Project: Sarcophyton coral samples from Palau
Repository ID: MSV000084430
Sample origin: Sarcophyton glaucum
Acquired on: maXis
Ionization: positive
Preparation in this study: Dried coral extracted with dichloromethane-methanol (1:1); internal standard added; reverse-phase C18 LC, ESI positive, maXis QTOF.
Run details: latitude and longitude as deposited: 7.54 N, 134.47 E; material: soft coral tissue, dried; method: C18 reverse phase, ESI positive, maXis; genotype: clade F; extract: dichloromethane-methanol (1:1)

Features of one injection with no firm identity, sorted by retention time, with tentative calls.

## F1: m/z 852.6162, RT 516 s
(71.048;6) <C4H7O+>
(85.066;7)
(99.086;3)
(113.104;4)
(127.123;3)
(141.137;4)
(154.987;2)
(155.154;3)
(184.052;28)
(185.052;3)
(253.274;3)
(309.305;3)
(323.261;3)
(327.315;2)
(415.316;5)
(425.297;4)
(428.310;8)
(429.306;3)
(569.300;2)
(665.589;6)
(666.593;3)
(667.604;100) <C45H79O3+ (loss of C3H8NO6P)>
(668.607;50)
(669.608;12)
(789.471;3)
(849.714;3)
(850.603;2)
(850.703;2)
Interpretation: Best ion formula, uncertain: C48H87NO9P+.

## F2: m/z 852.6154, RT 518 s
(85.067;6)
(99.085;3)
(113.100;2)
(127.123;2)
(141.136;2)
(169.174;5)
(183.192;2)
(184.052;27)
(197.207;2)
(253.274;2)
(309.303;2)
(323.261;3)
(341.275;2)
(407.286;3)
(415.317;4)
(425.299;3)
(428.312;8) <C20H47NO6P+>
(556.468;3)
(665.593;4)
(666.581;4)
(667.532;3)
(667.604;100) <C45H79O3+ (loss of C3H8NO6P)>
(668.605;48)
(669.612;14)
(681.501;3)
(791.514;3)
(850.598;2)
(850.704;3)
Interpretation: Best ion formula, uncertain: C48H87NO9P+.

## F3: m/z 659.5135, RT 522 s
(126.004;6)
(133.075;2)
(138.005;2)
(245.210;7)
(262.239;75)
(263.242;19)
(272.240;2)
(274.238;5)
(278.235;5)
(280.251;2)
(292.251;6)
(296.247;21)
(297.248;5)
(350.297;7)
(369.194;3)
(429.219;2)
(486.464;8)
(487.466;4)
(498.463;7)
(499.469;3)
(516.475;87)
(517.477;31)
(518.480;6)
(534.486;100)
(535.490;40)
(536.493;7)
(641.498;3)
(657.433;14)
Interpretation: Tentative formulas, best first: C36H72N2O6P+ (82% of fragment height).

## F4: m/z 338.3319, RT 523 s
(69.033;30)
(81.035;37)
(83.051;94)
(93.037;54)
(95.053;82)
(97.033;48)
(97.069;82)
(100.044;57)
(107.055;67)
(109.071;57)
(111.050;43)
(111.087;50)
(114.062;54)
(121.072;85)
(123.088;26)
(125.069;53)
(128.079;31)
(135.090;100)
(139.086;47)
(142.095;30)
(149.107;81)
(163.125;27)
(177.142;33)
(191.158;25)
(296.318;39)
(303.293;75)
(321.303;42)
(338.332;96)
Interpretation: Fragments with one fitting formula: 69.033 C4H5O+.

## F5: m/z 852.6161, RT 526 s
(71.048;4)
(85.068;6)
(99.082;3)
(113.105;3)
(127.120;2)
(133.075;2)
(141.139;3)
(155.158;3)
(161.111;2)
(183.189;3)
(184.052;23)
(197.207;3)
(309.305;2)
(415.313;6)
(425.295;4)
(426.296;2)
(428.309;5)
(665.591;6)
(666.584;3)
(667.603;100) <C45H79O3+ (loss of C3H8NO6P)>
(668.607;54)
(669.607;10)
(670.611;4)
(849.555;2)
(849.627;3)
(850.586;2)
(850.666;4)
(850.721;2)
Interpretation: Best ion formula, uncertain: C48H87NO9P+.

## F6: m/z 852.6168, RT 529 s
(85.067;7)
(99.085;4)
(113.104;3)
(141.138;2)
(155.155;4)
(169.172;6)
(184.052;24)
(243.197;2)
(253.278;3)
(283.008;3)
(309.302;3)
(321.300;3)
(323.264;2)
(327.315;3)
(338.295;2)
(415.317;6)
(425.296;3)
(428.310;9)
(665.591;5)
(666.600;3)
(667.604;100) <C45H79O3+ (loss of C3H8NO6P)>
(668.606;59)
(669.613;11)
(681.500;2)
(849.565;2)
(849.733;2)
(850.576;2)
(850.693;3)
Interpretation: Best ion formula, uncertain: C48H87NO9P+.

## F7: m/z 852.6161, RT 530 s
(71.048;5) <C4H7O+>
(85.067;6)
(99.084;5)
(104.075;2)
(113.103;5)
(127.119;3)
(128.116;2)
(141.137;2)
(155.154;5)
(184.053;33)
(185.057;3)
(321.300;3)
(323.262;2)
(327.319;2)
(415.310;4)
(425.297;4)
(428.312;10)
(429.316;4)
(665.582;6) <C38H82O6P+ (loss of C10H5NO3)>
(666.588;5)
(667.602;100) <C45H79O3+ (loss of C3H8NO6P)>
(668.607;50)
(669.607;15)
(681.492;2)
(682.499;2)
(849.596;2)
(850.613;4)
(850.743;3)
Interpretation: Best ion formula, uncertain: C48H87NO9P+.

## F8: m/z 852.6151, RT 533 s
(71.049;7) <C4H7O+>
(85.066;7)
(99.083;3)
(113.102;5)
(127.120;3)
(131.058;3)
(141.138;3)
(155.157;3)
(184.053;26)
(253.274;3)
(309.305;4)
(338.293;3)
(415.314;9)
(416.324;3)
(425.299;3)
(426.303;3)
(428.310;10)
(429.318;3)
(572.396;2)
(665.591;7)
(666.583;3)
(667.527;2)
(667.604;100) <C45H79O3+ (loss of C3H8NO6P)>
(668.605;52)
(669.610;18)
(849.565;2)
(850.674;4)
(852.613;2) <C48H87NO9P+ precursor>
Interpretation: Best ion formula, uncertain: C48H87NO9P+.

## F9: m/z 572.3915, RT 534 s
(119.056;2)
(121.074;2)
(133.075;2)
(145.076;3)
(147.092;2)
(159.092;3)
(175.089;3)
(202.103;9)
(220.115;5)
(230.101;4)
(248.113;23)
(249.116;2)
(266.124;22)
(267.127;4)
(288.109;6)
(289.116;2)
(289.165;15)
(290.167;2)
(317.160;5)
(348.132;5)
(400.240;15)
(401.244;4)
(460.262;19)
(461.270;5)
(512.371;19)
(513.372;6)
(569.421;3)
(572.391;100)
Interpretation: Losses from the precursor: C2H4O2 to 512.371. Fragments with one fitting formula: 159.092 C10H11N2+, 147.092 C9H11N2+, 145.076 C9H9N2+.

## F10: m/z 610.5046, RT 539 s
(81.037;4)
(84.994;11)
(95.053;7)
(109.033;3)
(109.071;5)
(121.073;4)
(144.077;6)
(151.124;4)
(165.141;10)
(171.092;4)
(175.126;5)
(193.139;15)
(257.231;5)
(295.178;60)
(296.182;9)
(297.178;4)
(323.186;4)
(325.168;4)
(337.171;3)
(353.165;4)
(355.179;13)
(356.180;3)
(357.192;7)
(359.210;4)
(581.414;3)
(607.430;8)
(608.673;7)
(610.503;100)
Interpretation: Fragments with one fitting formula: 171.092 C11H11N2+, 144.077 C5H10N3O2+.

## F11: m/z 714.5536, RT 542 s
(121.073;2)
(135.091;1)
(184.052;7)
(233.210;4)
(245.211;5) <C14H29O3+>
(250.237;9)
(251.241;2)
(254.233;2)
(262.238;100) <C14H32NO3+>
(263.241;20)
(264.248;3)
(272.245;6)
(273.248;1)
(280.250;11)
(281.254;2)
(465.258;1)
(504.475;5)
(505.477;2)
(516.474;20)
(517.479;8)
(518.487;6)
(519.495;2)
(534.486;14) <C34H64NO3+ (loss of C6H12O6)>
(535.489;6)
(565.422;1)
(567.436;2)
(696.544;5)
(697.543;3)
Interpretation: A weak lead: HexCer 34:2;O3, C40H75NO9, [M+H]+.

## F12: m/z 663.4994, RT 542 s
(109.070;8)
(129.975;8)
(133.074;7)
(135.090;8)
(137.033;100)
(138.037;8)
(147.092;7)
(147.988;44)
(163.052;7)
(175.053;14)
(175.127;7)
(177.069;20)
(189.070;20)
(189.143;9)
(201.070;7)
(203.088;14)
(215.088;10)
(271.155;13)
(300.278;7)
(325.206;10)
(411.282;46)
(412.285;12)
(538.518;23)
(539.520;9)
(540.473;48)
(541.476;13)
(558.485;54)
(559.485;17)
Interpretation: Fragments with one fitting formula: 147.092 C9H11N2+.

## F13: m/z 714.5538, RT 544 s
(121.072;4)
(135.092;3)
(184.052;65) <C12H8O2+•>
(233.208;4)
(245.209;8)
(250.237;8)
(262.238;100) <C14H32NO3+>
(263.242;20)
(264.246;3)
(272.244;7)
(280.250;8)
(357.194;6)
(463.241;4)
(465.253;4)
(493.362;3)
(504.472;5)
(516.473;21)
(517.479;10)
(518.492;9) <C34H64NO2+ (loss of C6H12O7)>
(519.500;3)
(534.490;16) <C34H64NO3+ (loss of C6H12O6)>
(535.489;6) <C38H63O+ (loss of C2H13NO8)>
(565.423;20)
(566.427;6)
(567.436;5)
(696.541;5) <C40H74NO8+ (loss of H2O)>
(711.524;3)
(712.524;3)
Interpretation: Likely the lipid HexCer 34:2;O3 (C40H75NO9, [M+H]+).

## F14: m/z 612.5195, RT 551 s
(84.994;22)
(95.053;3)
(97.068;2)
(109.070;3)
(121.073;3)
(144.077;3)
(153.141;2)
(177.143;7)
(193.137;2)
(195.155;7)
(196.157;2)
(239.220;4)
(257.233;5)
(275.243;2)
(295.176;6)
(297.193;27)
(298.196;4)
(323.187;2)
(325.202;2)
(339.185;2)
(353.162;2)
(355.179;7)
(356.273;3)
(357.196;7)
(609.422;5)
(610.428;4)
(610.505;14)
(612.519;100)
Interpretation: Fragments with one fitting formula: 144.077 C5H10N3O2+.

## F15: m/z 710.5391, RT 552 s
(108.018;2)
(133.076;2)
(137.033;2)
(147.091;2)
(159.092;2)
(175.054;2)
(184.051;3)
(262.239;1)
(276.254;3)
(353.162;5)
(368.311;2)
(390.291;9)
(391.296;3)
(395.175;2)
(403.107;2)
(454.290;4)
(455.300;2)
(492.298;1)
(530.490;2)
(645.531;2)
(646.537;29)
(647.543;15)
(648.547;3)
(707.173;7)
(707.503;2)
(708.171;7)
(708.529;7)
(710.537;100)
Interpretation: Fragments with one fitting formula: 159.092 C10H11N2+, 133.076 C8H9N2+.

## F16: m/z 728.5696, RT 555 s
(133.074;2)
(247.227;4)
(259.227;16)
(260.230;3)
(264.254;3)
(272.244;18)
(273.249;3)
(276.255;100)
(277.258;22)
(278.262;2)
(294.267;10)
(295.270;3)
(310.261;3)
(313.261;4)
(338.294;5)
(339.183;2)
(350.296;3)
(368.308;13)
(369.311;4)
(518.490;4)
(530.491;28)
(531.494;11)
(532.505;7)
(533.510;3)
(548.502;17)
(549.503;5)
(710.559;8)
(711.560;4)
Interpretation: Best ion formula, uncertain: C41H78NO9+. A better scan would help confirm this.

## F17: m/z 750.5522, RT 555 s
(184.052;12) <C12H8O2+•>
(185.056;1)
(361.263;1)
(496.327;1) <C27H46NO7+>
(613.548;1)
(685.468;4)
(686.467;2)
(687.482;1)
(747.503;2)
(747.608;1)
(748.503;1)
(748.619;1)
(750.552;100) <C41H77NNaO9+ precursor>
Interpretation: Likely the lipid HexCer 35:2;O3 (C41H77NO9, [M+Na]+). Another ion of the same compound would help confirm this.

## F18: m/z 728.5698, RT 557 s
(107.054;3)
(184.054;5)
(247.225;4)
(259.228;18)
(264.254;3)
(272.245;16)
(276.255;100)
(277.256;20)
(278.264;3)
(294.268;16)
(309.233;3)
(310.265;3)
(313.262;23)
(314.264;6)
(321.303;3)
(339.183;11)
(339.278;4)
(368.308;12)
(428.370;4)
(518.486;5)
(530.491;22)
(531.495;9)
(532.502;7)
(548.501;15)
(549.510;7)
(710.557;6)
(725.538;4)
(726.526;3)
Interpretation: Best ion formula, uncertain: C41H78NO9+.

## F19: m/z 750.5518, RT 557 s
(131.060;3)
(163.088;4)
(184.052;100) <C12H8O2+•>
(185.055;15)
(257.212;4)
(280.251;2)
(355.177;3)
(361.268;8)
(376.313;3)
(415.170;9)
(416.171;3)
(471.234;7)
(527.306;3)
(528.291;2)
(554.490;3)
(611.432;5)
(612.426;3)
(613.556;6)
(685.468;17)
(686.467;5)
(687.484;8)
(690.506;3)
(691.514;3)
(747.520;5)
(747.604;8)
(748.521;3)
(748.621;4)
(750.551;60) <C41H77NNaO9+ precursor>
Interpretation: Likely the lipid HexCer 35:2;O3 (C41H77NO9, [M+Na]+). Another ion of the same compound would help confirm this.
